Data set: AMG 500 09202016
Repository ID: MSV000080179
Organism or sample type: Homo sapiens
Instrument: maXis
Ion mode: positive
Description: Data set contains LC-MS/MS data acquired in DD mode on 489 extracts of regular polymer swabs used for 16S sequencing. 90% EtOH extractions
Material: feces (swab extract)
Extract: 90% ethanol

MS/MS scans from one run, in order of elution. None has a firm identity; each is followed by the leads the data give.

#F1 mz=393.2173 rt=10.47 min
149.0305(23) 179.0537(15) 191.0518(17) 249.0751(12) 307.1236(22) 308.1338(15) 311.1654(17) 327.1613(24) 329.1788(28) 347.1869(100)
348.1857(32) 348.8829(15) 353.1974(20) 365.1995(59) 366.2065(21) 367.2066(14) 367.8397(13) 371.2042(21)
Ion formula probably C24H29N2O3+.

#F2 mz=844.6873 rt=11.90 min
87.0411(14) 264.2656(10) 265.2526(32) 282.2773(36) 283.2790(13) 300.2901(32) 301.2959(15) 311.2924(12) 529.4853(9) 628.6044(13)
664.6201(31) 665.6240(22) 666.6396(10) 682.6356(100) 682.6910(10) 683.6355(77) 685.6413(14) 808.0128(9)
The ion is C48H94NO10+.

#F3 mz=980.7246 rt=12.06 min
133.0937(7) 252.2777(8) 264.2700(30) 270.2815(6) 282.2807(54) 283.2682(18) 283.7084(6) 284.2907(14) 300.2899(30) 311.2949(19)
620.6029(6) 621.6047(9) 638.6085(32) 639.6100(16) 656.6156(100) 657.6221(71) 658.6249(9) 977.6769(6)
C52H102NO15+; most likely C52H101NO15 as [M+H]+. No structure assigned.

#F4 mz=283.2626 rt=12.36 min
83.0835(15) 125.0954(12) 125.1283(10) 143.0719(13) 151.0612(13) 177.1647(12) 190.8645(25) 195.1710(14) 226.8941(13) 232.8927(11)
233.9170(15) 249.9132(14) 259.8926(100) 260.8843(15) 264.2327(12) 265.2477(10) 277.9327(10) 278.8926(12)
Ion formula probably C18H35O2+. This scan alone may not settle the call. Much of the strong signal is not assigned to this ion.
